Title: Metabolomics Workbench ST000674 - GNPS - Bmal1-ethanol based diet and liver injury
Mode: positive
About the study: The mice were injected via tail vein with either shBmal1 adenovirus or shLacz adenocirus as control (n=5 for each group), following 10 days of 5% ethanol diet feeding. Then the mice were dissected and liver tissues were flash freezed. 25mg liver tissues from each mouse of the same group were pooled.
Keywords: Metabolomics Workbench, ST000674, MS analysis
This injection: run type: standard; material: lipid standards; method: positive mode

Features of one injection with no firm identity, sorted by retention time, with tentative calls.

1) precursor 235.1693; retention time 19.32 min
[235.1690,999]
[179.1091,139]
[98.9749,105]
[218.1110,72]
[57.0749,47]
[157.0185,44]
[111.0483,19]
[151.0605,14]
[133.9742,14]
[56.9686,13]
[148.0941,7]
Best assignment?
Ion formula probably C15H23O2+. The call may need more than this one scan.

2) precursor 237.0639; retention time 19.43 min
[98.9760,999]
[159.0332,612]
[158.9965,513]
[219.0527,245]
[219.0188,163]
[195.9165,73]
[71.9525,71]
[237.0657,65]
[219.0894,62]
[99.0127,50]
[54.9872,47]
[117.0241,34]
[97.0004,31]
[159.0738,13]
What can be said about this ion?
Likely metal adduct ion. Estimated probability 0.56.

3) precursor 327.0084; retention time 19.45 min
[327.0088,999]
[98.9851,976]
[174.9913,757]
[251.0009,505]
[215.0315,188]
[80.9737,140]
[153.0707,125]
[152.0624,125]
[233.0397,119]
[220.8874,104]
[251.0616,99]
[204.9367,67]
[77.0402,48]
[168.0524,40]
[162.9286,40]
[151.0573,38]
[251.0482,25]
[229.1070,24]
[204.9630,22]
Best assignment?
Ion formula probably C9H19Cl3O4P+. The call may need more than this one scan.

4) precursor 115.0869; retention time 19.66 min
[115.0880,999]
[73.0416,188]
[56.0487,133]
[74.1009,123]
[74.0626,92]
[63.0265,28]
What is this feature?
Ion formula probably C5H11N2O+. A better scan would help confirm this.

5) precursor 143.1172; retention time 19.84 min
[143.1176,999] C7H15N2O+ (precursor)
[101.1086,742] C5H13N2+ (C2H2O lost)
[59.0633,583]
[84.0816,399] C5H10N+ (C2H5NO lost)
[102.0925,201] C5H12NO+ (C2H3N lost)
[83.0479,191]
[101.0336,129]
[125.1016,69]
[60.0480,68]
[60.0862,27]
[82.9986,24]
[58.0743,20]
[125.0306,20]
Annotation?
Ion C7H15N2O+, likely [M+H]+ of C7H14N2O; structure open. Estimated probability 0.82.
